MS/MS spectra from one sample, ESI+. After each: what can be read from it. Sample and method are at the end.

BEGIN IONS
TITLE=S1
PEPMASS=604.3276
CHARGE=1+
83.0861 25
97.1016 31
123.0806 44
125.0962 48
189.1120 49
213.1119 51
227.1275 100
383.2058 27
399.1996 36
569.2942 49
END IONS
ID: By mass alone: 125.0962 C8H13O+, 123.0806 C8H11O+, 97.1016 C7H13+, 83.0861 C6H11+. tR 4.7 min.

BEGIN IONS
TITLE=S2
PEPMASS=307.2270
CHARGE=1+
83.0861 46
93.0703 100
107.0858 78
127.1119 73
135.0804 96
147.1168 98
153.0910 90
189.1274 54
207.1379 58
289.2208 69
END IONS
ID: Likely formula C19H30O3 ([M+H]+, ion C19H31O3+). Confidence 0.80. tR 4.7 min.
Assigned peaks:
- 83.0861 = C6H11+
- 93.0703 = C7H9+
- 107.0858 = C8H11+
- 127.1119 = C8H15O+
- 135.0804 = C9H11O+
- 147.1168 = C11H15+
- 153.0910 = C9H13O2+
- 189.1274 = C13H17O+
- 207.1379 = C13H19O2+

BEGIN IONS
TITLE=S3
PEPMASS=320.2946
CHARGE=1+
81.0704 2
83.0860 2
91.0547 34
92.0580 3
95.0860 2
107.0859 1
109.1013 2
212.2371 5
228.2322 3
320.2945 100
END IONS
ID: Likely formula C21H38NO ([M]+, ion C21H38NO+). Likely class: Benzene and substituted derivatives. Confidence 0.78. tR 4.7 min.
Assigned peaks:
- 81.0704 = C6H9+
- 83.0860 = C6H11+
- 91.0547 = C7H7+
- 95.0860 = C7H11+
- 107.0859 = C8H11+
- 109.1013 = C8H13+
- 212.2371 = C14H30N+
- 228.2322 = C14H30NO+ (loss of C7H8)
- 320.2945 = C21H38NO+ (precursor)
Chance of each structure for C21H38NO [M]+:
- benzyl-(2-hydroxydodecyl)-dimethylazanium, CCCCCCCCCCC(O)C[N+](C)(C)Cc1ccccc1, p=0.41
- something else, p=0.59

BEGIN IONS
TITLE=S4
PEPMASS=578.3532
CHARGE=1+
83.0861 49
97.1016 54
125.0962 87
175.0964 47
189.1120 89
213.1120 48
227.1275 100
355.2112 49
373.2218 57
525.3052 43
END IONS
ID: Tentative composition C28H52NO11+. tR 4.7 min.
Assigned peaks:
- 83.0861 = C6H11+
- 97.1016 = C7H13+
- 125.0962 = C8H13O+
- 175.0964 = C8H15O4+
- 189.1120 = C9H17O4+
- 213.1120 = C11H17O4+
- 227.1275 = C12H19O4+
- 355.2112 = C19H31O6+
- 373.2218 = C19H33O7+
- 525.3052 = C28H45O9+ (loss of 2 H2O + NH3)

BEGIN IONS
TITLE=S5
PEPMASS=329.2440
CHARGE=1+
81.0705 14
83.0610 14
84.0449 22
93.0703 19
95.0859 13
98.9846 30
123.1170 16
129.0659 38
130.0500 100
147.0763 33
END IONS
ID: Likely 5-amino-2-(dodecanoylamino)-5-oxopentanoic acid, CCCCCCCCCCCC(=O)NC(CCC(N)=O)C(=O)O or a close isomer (C17H32N2O4, [M+H]+). Likely class: Carboxylic acids and derivatives. Confidence 0.87. tR 4.7 min.
Assigned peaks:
- 81.0705 = C6H9+
- 83.0610 = C4H7N2+
- 84.0449 = C4H6NO+
- 93.0703 = C7H9+
- 95.0859 = C7H11+
- 123.1170 = C9H15+
- 129.0659 = C5H9N2O2+
- 130.0500 = C5H8NO3+
- 147.0763 = C5H11N2O3+
Chance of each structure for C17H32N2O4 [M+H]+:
- 5-amino-2-(dodecanoylamino)-5-oxopentanoic acid, CCCCCCCCCCCC(=O)NC(CCC(N)=O)C(=O)O, p=0.87
- something else, p=0.13

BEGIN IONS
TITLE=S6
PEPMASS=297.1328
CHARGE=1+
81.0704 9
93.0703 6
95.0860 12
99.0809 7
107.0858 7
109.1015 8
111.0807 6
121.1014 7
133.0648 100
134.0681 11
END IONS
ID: Likely formula C15H20O6 ([M+H]+, ion C15H21O6+). Confidence 0.75. tR 4.7 min.
Assigned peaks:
- 81.0704 = C6H9+
- 93.0703 = C7H9+
- 95.0860 = C7H11+
- 99.0809 = C6H11O+
- 107.0858 = C8H11+
- 109.1015 = C8H13+
- 111.0807 = C7H11O+
- 121.1014 = C9H13+
- 133.0648 = C9H9O+

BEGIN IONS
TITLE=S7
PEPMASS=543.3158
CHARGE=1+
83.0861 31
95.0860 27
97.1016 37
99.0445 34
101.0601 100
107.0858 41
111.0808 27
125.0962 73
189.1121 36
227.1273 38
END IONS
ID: Tentative composition C28H47O10+. Confidence 0.88. tR 4.7 min.
Assigned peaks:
- 83.0861 = C6H11+
- 95.0860 = C7H11+
- 97.1016 = C7H13+
- 99.0445 = C5H7O2+
- 101.0601 = C5H9O2+
- 107.0858 = C8H11+
- 111.0808 = C7H11O+
- 125.0962 = C8H13O+
- 189.1121 = C9H17O4+
- 227.1273 = C12H19O4+

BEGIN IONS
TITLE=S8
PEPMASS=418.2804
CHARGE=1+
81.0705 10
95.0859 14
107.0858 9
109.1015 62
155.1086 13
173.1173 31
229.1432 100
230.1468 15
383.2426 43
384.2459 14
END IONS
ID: Tentative composition C21H40NO7+. tR 4.7 min.
Assigned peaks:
- 81.0705 = C6H9+
- 95.0859 = C7H11+
- 107.0858 = C8H11+
- 109.1015 = C8H13+
- 173.1173 = C9H17O3+
- 229.1432 = C12H21O4+
- 383.2426 = C21H35O6+ (loss of H2O + NH3)

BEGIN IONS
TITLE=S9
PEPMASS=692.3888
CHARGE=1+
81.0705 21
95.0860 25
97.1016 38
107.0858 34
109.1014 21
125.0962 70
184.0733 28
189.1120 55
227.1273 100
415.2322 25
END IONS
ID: Likely formula C33H54O14 ([M+NH4]+, ion C33H58NO14+). Confidence 0.83. tR 4.7 min.
Assigned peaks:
- 81.0705 = C6H9+
- 95.0860 = C7H11+
- 97.1016 = C7H13+
- 107.0858 = C8H11+
- 109.1014 = C8H13+
- 125.0962 = C8H13O+
- 184.0733 = C9H12O4+•
- 189.1120 = C9H17O4+
- 227.1273 = C12H19O4+
- 415.2322 = C21H35O8+

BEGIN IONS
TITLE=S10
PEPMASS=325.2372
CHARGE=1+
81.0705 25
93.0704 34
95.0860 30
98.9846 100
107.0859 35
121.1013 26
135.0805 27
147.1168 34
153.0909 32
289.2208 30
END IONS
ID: Likely formula C19H32O4 ([M+H]+, ion C19H33O4+). Confidence 0.90. tR 4.7 min.
Assigned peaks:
- 81.0705 = C6H9+
- 93.0704 = C7H9+
- 95.0860 = C7H11+
- 107.0859 = C8H11+
- 121.1013 = C9H13+
- 135.0805 = C9H11O+
- 147.1168 = C11H15+
- 153.0909 = C9H13O2+

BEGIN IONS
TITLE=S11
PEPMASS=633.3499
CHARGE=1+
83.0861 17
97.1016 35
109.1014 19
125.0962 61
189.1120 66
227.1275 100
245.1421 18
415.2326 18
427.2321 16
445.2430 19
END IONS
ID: By mass alone: 125.0962 C8H13O+, 109.1014 C8H13+, 97.1016 C7H13+, 83.0861 C6H11+. tR 4.7 min.

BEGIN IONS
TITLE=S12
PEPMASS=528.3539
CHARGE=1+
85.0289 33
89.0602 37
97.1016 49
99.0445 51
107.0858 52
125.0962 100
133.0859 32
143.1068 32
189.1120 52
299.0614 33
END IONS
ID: Likely formula C28H46O8 ([M+NH4]+, ion C28H50NO8+). Confidence 0.78. tR 4.7 min.
Assigned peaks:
- 85.0289 = C4H5O2+
- 97.1016 = C7H13+
- 99.0445 = C5H7O2+
- 107.0858 = C8H11+
- 125.0962 = C8H13O+
- 143.1068 = C8H15O2+
- 189.1120 = C9H17O4+

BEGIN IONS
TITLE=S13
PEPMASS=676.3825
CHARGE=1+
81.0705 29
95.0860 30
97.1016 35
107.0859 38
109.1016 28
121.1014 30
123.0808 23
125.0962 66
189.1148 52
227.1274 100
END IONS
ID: By mass alone: 125.0962 C8H13O+, 123.0808 C8H11O+, 121.1014 C9H13+, 109.1016 C8H13+, 107.0859 C8H11+, 97.1016 C7H13+, 95.0860 C7H11+, 81.0705 C6H9+. tR 4.7 min.

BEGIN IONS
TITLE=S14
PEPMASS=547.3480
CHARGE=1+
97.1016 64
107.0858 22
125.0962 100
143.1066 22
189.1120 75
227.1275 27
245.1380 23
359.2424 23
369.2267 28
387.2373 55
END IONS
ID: Likely formula C28H50O10 ([M+H]+, ion C28H51O10+). Confidence 0.85. tR 4.7 min.
Assigned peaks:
- 97.1016 = C7H13+
- 107.0858 = C8H11+
- 125.0962 = C8H13O+
- 143.1066 = C8H15O2+
- 189.1120 = C9H17O4+
- 227.1275 = C12H19O4+
- 245.1380 = C12H21O5+
- 359.2424 = C19H35O6+
- 369.2267 = C20H33O6+
- 387.2373 = C20H35O7+

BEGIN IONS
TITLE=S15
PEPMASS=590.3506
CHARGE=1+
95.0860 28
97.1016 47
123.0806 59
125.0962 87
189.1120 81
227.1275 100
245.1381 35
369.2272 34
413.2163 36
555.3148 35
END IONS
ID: Tentative composition C29H52NO11+. Confidence 0.67. tR 4.7 min.
Assigned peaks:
- 95.0860 = C7H11+
- 97.1016 = C7H13+
- 123.0806 = C8H11O+
- 125.0962 = C8H13O+
- 189.1120 = C9H17O4+
- 227.1275 = C12H19O4+
- 245.1381 = C12H21O5+
- 369.2272 = C20H33O6+
- 413.2163 = C21H33O8+
- 555.3148 = C29H47O10+ (loss of H2O + NH3)

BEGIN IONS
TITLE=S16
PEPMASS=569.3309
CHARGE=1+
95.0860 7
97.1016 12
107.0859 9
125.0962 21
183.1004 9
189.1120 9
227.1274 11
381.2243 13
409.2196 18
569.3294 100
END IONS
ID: Likely formula C28H50O10 ([M+Na]+, ion C28H50NaO10+). This ion alone may not settle the call. Confidence 0.87. tR 4.7 min.
Assigned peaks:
- 95.0860 = C7H11+
- 97.1016 = C7H13+
- 107.0859 = C8H11+
- 125.0962 = C8H13O+
- 189.1120 = C9H17O4+
- 227.1274 = C12H19O4+
- 381.2243 = C19H34NaO6+
- 409.2196 = C20H34NaO7+
- 569.3294 = C28H50NaO10+ (precursor)

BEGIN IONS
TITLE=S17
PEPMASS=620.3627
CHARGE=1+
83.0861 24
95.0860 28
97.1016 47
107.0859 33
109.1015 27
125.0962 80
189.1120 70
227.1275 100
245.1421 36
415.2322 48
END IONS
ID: Tentative composition C30H54NO12+. Confidence 0.88. tR 4.7 min.
Assigned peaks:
- 83.0861 = C6H11+
- 95.0860 = C7H11+
- 97.1016 = C7H13+
- 107.0859 = C8H11+
- 109.1015 = C8H13+
- 125.0962 = C8H13O+
- 189.1120 = C9H17O4+
- 227.1275 = C12H19O4+
- 245.1421 = C15H19NO2+•
- 415.2322 = C21H35O8+

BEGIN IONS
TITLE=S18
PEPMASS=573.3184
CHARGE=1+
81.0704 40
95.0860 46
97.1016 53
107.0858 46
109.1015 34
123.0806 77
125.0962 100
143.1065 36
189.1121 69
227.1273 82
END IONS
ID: Ranked ion formulas (unconfirmed): C29H50O9P+, score 0.78; C31H45N2O8+, score 0.10. Assuming C29H50O9P+: fragment formulas: 227.1273 C12H19O4+, 189.1121 C9H17O4+, 143.1065 C8H15O2+, 125.0962 C8H13O+, 123.0806 C8H11O+, 109.1015 C8H13+, 107.0858 C8H11+, 97.1016 C7H13+, 95.0860 C7H11+, 81.0704 C6H9+. tR 4.7 min.

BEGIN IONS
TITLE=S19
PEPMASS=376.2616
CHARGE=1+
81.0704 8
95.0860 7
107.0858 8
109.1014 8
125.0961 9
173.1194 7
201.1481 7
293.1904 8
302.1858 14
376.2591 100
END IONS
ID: [M+H]+ of C21H33N3O3; best candidate, uncertain: CC(C)(C)C(=O)Nc1cc(NC(=O)C(C)(C)C)cc(NC(=O)C(C)(C)C)c1. A better scan would help confirm this. Confidence 0.59. tR 4.7 min.
Assigned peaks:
- 81.0704 = C6H9+
- 95.0860 = C7H11+
- 107.0858 = C8H11+
- 109.1014 = C8H13+
- 125.0961 = C8H13O+
- 173.1194 = C12H15N+•
- 201.1481 = C11H21O3+
- 302.1858 = C17H24N3O2+ (loss of C4H10O)
- 376.2591 = C21H34N3O3+ (precursor)
Chance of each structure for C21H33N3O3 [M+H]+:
- CC(C)(C)C(=O)Nc1cc(NC(=O)C(C)(C)C)cc(NC(=O)C(C)(C)C)c1, p=0.59
- N-[3,5-bis(2-methylbutanoylamino)phenyl]-2-methylbutanamide, CCC(C)C(=O)Nc1cc(NC(=O)C(C)CC)cc(NC(=O)C(C)CC)c1, p=0.04
- something else, p=0.37

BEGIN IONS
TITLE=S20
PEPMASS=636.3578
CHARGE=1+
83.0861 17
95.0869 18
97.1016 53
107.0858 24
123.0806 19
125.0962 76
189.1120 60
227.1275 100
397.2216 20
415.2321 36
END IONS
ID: Tentative composition C30H54NO13+. tR 4.7 min.
Assigned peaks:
- 83.0861 = C6H11+
- 97.1016 = C7H13+
- 107.0858 = C8H11+
- 123.0806 = C8H11O+
- 125.0962 = C8H13O+
- 189.1120 = C9H17O4+
- 227.1275 = C12H19O4+
- 397.2216 = C21H33O7+
- 415.2321 = C21H35O8+

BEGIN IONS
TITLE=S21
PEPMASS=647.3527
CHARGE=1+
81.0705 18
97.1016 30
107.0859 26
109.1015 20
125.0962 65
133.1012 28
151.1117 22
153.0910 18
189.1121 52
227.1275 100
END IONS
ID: By mass alone: 133.1012 C10H13+, 125.0962 C8H13O+, 109.1015 C8H13+, 107.0859 C8H11+, 97.1016 C7H13+, 81.0705 C6H9+. tR 4.7 min.

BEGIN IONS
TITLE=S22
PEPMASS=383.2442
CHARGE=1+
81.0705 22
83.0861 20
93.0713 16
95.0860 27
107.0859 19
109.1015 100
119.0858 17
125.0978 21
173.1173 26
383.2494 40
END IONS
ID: Tentative composition C21H35O6+. Confidence 0.73. tR 4.8 min.
Assigned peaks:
- 81.0705 = C6H9+
- 83.0861 = C6H11+
- 95.0860 = C7H11+
- 107.0859 = C8H11+
- 109.1015 = C8H13+
- 119.0858 = C9H11+
- 173.1173 = C9H17O3+

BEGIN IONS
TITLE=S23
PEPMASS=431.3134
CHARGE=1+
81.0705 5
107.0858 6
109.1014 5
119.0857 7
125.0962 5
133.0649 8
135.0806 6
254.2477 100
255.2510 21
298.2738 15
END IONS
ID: By mass alone: 135.0806 C9H11O+, 119.0857 C9H11+, 107.0858 C8H11+. tR 4.8 min.

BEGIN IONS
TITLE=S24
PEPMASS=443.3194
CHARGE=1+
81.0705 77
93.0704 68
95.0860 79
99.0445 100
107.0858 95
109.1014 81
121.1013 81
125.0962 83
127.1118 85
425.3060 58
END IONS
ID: By mass alone: 127.1118 C8H15O+, 125.0962 C8H13O+, 121.1013 C9H13+, 109.1014 C8H13+, 107.0858 C8H11+, 99.0445 C5H7O2+, 95.0860 C7H11+, 93.0704 C7H9+, 81.0705 C6H9+. Ranked ion formulas (unconfirmed): C25H47O4S+, score 0.45. tR 4.8 min.

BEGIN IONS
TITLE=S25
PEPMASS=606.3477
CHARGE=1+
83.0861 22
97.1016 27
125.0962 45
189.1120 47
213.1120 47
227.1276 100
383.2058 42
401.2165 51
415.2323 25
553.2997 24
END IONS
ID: Tentative composition C29H52NO12+. tR 4.8 min.
Assigned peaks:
- 83.0861 = C6H11+
- 97.1016 = C7H13+
- 125.0962 = C8H13O+
- 189.1120 = C9H17O4+
- 213.1120 = C11H17O4+
- 227.1276 = C12H19O4+
- 383.2058 = C20H31O7+
- 401.2165 = C20H33O8+
- 415.2323 = C21H35O8+
- 553.2997 = C29H45O10+ (loss of 2 H2O + NH3)

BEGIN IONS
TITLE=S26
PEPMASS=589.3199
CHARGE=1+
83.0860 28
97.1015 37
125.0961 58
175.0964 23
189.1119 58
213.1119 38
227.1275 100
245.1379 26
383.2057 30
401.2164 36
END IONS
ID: Tentative composition C29H49O12+. tR 4.8 min.
Assigned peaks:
- 83.0860 = C6H11+
- 97.1015 = C7H13+
- 125.0961 = C8H13O+
- 175.0964 = C8H15O4+
- 189.1119 = C9H17O4+
- 213.1119 = C11H17O4+
- 227.1275 = C12H19O4+
- 245.1379 = C12H21O5+
- 383.2057 = C20H31O7+
- 401.2164 = C20H33O8+

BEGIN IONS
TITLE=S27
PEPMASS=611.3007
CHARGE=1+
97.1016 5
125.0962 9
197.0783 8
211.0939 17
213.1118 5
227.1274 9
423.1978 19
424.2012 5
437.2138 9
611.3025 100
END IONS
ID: Tentative composition C29H48NaO12+. tR 4.8 min.
Assigned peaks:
- 97.1016 = C7H13+
- 125.0962 = C8H13O+
- 197.0783 = C8H14NaO4+
- 211.0939 = C9H16NaO4+
- 213.1118 = C11H17O4+
- 227.1274 = C12H19O4+
- 423.1978 = C20H32NaO8+
- 437.2138 = C21H34NaO8+
- 611.3025 = C29H48NaO12+ (precursor)

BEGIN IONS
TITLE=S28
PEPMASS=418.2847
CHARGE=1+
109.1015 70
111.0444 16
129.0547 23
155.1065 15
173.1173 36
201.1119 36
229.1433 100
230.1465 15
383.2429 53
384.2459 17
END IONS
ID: By mass alone: 129.0547 C6H9O3+, 111.0444 C6H7O2+, 109.1015 C8H13+. tR 4.8 min.

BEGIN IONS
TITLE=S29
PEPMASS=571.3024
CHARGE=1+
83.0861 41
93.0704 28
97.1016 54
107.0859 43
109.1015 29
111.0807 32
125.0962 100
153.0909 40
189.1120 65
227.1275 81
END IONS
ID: By mass alone: 125.0962 C8H13O+, 111.0807 C7H11O+, 109.1015 C8H13+, 107.0859 C8H11+, 97.1016 C7H13+, 93.0704 C7H9+, 83.0861 C6H11+. Ranked ion formulas (unconfirmed): C31H43N2O8+, score 0.10. tR 4.8 min.

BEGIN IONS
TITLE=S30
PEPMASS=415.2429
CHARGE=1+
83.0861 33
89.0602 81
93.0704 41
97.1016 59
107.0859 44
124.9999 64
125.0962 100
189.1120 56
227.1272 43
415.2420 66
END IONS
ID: By mass alone: 125.0962 C8H13O+, 107.0859 C8H11+, 97.1016 C7H13+, 93.0704 C7H9+, 89.0602 C4H9O2+, 83.0861 C6H11+. tR 4.8 min.

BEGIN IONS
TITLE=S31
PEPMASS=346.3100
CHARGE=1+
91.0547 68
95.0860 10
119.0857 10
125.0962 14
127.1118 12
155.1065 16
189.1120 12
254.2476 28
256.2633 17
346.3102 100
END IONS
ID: Likely formula C23H40NO ([M]+, ion C23H40NO+). Confidence 0.76. tR 4.8 min.
Assigned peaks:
- 91.0547 = C7H7+
- 95.0860 = C7H11+
- 119.0857 = C9H11+
- 125.0962 = C8H13O+
- 127.1118 = C8H15O+
- 254.2476 = C16H32NO+ (loss of C7H8)
- 256.2633 = C16H34NO+ (loss of C7H6)
- 346.3102 = C23H40NO+ (precursor)
Chance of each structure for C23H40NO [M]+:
- CC(=O)CCCCCCCCCCCC[N+](C)(C)Cc1ccccc1, p=0.47
- something else, p=0.53

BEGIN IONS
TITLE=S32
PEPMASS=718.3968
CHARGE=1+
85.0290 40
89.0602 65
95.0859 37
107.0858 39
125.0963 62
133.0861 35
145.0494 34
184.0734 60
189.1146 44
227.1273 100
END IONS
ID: By mass alone: 133.0861 C6H13O3+, 125.0963 C8H13O+, 107.0858 C8H11+, 95.0859 C7H11+, 89.0602 C4H9O2+, 85.0290 C4H5O2+. tR 4.8 min.

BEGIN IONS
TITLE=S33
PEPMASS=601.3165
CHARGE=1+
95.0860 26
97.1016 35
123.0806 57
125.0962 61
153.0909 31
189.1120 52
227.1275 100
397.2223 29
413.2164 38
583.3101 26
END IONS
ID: By mass alone: 125.0962 C8H13O+, 123.0806 C8H11O+, 97.1016 C7H13+, 95.0860 C7H11+. tR 4.8 min.

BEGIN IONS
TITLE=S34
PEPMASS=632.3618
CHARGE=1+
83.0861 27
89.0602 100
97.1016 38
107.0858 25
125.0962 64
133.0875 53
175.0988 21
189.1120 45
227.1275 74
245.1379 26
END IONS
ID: Tentative composition C29H55NNaO12+. This ion alone may not settle the call. Confidence 0.79. tR 4.8 min.
Assigned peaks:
- 83.0861 = C6H11+
- 89.0602 = C4H9O2+
- 97.1016 = C7H13+
- 107.0858 = C8H11+
- 125.0962 = C8H13O+
- 175.0988 = C11H13NO+•
- 189.1120 = C9H17O4+
- 227.1275 = C12H19O4+
- 245.1379 = C12H21O5+

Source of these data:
Listed for the study as a whole: Homo sapiens, environmental samples
Instrument: Orbitrap (Q-Exactive)
Study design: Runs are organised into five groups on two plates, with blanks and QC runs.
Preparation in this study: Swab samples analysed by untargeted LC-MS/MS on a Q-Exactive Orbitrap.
Material: swab
Repository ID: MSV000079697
